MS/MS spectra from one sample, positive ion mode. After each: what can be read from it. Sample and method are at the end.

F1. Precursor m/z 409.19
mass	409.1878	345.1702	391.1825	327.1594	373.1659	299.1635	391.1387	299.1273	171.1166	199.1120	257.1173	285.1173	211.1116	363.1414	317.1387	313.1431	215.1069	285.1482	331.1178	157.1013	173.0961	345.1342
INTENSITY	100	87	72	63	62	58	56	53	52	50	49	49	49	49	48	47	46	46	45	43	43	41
Likely calcium adduct ion: CaC17H36NO5Cl+. RT = 5.7 min

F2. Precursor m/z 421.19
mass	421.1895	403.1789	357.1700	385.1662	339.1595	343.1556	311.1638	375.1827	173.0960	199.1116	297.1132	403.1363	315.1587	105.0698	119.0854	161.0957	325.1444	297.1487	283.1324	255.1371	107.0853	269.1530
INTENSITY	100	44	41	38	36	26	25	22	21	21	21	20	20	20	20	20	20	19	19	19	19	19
Likely calcium adduct ion: CaC18H36NO5Cl+. RT = 6.0 min

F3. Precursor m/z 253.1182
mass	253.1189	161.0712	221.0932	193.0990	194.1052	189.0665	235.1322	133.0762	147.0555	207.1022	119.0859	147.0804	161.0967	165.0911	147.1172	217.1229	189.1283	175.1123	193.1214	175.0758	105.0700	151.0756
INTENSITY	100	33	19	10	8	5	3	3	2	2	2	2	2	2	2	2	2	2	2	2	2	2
Fragments with one fitting formula: 151.0756 C9H11O2+, 133.0762 C8H9N2+, 119.0859 C9H11+, 105.0700 C8H9+. RT = 5.6 min

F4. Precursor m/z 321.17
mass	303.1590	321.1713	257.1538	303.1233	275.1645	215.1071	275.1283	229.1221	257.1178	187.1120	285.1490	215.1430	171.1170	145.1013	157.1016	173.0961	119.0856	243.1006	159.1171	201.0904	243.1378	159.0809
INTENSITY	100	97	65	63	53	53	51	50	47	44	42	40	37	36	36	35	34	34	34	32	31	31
Fragments with one fitting formula: 171.1170 C13H15+, 159.1171 C12H15+, 119.0856 C9H11+. RT = 5.6 min

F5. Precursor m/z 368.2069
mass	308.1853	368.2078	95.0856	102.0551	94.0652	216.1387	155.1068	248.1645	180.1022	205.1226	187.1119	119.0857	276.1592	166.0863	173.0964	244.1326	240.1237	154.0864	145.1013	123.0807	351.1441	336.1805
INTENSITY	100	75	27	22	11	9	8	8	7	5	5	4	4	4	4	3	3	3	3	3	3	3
Fragments with one fitting formula: 155.1068 C9H15O2+, 102.0551 C4H8NO2+, 95.0856 C7H11+, 94.0652 C6H8N+. RT = 5.7 min

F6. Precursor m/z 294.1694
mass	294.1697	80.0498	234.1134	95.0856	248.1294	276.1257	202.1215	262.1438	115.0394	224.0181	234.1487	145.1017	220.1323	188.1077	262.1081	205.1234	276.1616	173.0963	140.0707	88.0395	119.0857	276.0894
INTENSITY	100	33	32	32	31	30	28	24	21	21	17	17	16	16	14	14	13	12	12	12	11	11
Fragments with one fitting formula: 140.0707 C7H10NO2+, 119.0857 C9H11+, 115.0394 C5H7O3+, 95.0856 C7H11+, 88.0395 C3H6NO2+, 80.0498 C5H6N+. RT = 5.7 min

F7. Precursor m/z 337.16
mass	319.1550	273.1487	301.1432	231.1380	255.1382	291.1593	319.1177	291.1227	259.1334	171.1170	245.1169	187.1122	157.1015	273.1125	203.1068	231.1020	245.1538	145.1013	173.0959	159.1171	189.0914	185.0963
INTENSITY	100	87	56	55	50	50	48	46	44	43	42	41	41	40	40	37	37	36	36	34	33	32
Likely calcium adduct ion: CaC13H31NO4S+. RT = 5.7 min

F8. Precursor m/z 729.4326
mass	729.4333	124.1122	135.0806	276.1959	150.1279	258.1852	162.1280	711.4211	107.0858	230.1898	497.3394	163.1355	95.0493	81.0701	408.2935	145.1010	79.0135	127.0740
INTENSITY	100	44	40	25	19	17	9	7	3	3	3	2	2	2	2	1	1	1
Fragments with one fitting formula: 162.1280 C11H16N+, 150.1279 C10H16N+, 135.0806 C9H11O+, 124.1122 C8H14N+, 107.0858 C8H11+. RT = 5.9 min

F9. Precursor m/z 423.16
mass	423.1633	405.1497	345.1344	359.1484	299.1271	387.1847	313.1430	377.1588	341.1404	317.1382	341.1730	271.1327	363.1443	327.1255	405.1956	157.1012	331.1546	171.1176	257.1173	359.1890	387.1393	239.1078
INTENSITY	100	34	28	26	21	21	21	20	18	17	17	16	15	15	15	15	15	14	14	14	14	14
Likely metal adduct ion. RT = 5.8 min

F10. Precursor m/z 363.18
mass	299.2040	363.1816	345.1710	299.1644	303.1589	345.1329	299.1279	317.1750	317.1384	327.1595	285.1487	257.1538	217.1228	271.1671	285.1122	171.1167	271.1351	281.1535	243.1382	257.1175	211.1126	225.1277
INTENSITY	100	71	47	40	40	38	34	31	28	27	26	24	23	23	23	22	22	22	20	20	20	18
Fragments with one fitting formula: 171.1167 C13H15+. RT = 6.1 min

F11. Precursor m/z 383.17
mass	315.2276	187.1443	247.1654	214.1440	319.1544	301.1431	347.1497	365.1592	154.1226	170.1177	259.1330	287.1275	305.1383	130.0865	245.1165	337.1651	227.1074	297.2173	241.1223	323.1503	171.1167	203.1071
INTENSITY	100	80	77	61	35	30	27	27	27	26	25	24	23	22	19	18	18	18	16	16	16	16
Fragments with one fitting formula: 171.1167 C13H15+, 170.1177 C9H16NO2+, 154.1226 C9H16NO+, 130.0865 C6H12NO2+. RT = 5.8 min

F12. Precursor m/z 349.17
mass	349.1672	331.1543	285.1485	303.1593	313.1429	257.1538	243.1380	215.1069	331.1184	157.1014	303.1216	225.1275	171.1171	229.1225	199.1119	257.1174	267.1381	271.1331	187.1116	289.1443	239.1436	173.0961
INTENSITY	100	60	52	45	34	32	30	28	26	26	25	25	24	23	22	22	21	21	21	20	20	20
No confident match or formula. RT = 5.8 min

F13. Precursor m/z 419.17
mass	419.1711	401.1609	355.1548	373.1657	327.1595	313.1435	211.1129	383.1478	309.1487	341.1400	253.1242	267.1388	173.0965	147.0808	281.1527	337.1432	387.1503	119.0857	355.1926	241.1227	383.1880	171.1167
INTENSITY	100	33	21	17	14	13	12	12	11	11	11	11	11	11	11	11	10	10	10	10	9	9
Likely metal adduct ion. RT = 5.5 min

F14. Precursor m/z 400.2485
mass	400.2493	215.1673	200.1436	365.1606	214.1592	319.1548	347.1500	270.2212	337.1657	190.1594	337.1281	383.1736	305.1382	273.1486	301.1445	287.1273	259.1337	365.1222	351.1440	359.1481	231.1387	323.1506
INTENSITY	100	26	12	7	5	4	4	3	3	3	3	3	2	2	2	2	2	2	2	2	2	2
No confident match or formula. RT = 5.7 min

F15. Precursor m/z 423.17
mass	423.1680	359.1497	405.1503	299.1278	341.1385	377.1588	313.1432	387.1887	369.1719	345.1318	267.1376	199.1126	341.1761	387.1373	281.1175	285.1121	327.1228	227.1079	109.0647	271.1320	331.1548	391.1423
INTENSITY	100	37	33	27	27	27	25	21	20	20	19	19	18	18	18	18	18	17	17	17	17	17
Likely metal adduct ion. RT = 5.6 min

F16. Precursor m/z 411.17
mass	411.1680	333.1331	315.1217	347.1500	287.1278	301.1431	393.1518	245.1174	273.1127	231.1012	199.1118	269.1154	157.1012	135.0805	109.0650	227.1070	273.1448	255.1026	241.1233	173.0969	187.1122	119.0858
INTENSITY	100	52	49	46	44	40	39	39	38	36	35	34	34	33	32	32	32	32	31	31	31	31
Likely calcium adduct ion: CaC16H34NO6Cl+. RT = 6.2 min

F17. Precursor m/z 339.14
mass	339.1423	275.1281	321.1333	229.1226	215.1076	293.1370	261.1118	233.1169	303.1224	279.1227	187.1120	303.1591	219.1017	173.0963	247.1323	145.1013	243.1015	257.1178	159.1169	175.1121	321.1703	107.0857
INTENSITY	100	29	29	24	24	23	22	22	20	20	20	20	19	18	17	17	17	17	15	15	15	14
Likely calcium adduct ion: CaC17H28O2Cl+. RT = 5.5 min

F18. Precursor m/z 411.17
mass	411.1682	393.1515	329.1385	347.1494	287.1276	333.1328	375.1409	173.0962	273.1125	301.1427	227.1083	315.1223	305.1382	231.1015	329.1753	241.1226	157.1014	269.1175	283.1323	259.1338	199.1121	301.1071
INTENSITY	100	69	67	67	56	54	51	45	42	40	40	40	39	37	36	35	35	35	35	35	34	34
Likely calcium adduct ion: CaC16H34NO6Cl+. RT = 5.6 min

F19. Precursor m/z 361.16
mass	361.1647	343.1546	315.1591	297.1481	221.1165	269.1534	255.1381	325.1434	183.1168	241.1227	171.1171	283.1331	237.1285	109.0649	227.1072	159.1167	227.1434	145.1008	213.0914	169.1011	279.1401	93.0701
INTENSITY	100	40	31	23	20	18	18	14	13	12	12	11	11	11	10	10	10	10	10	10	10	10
Fragments with one fitting formula: 171.1171 C13H15+, 159.1167 C12H15+, 109.0649 C7H9O+, 93.0701 C7H9+. RT = 6.0 min

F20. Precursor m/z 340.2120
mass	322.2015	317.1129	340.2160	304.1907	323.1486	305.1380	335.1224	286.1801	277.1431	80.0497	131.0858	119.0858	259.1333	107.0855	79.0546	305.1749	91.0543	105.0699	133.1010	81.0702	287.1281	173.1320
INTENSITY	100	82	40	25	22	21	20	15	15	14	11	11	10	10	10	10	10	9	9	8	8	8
Fragments with one fitting formula: 131.0858 C10H11+, 119.0858 C9H11+, 107.0855 C8H11+, 105.0699 C8H9+, 91.0543 C7H7+, 81.0702 C6H9+, 80.0497 C5H6N+, 79.0546 C6H7+. RT = 6.1 min

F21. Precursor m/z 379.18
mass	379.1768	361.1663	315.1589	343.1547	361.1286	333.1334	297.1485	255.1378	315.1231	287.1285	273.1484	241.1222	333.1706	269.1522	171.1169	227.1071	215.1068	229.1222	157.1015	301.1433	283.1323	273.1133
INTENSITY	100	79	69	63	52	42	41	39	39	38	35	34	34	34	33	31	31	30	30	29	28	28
Likely calcium adduct ion: CaC16H34NO4Cl+. RT = 5.6 min

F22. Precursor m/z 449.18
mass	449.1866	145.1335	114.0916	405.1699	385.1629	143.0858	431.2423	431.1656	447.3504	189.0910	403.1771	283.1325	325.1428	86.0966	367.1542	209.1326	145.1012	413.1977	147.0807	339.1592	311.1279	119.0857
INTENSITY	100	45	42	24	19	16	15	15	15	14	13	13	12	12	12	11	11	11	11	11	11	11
Fragments with one fitting formula: 145.1335 C7H17N2O+, 143.0858 C11H11+, 119.0857 C9H11+, 114.0916 C6H12NO+, 86.0966 C5H12N+. Often a marker: 86.0966 (leucine or isoleucine immonium); isomers are possible. RT = 6.1 min

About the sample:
Source given for the study: environmental samples
Acquired on: Q Exactive
Preparation in this study: Seawater extracted by PPL solid-phase extraction, eluted with 100% methanol; reverse-phase C18 LC-MS/MS on a Q Exactive in positive electrospray mode.
This injection: method: C18 reverse phase, positive ESI, Q Exactive; extract: PPL solid-phase extraction, methanol elution; material: seawater dissolved organic matter
Data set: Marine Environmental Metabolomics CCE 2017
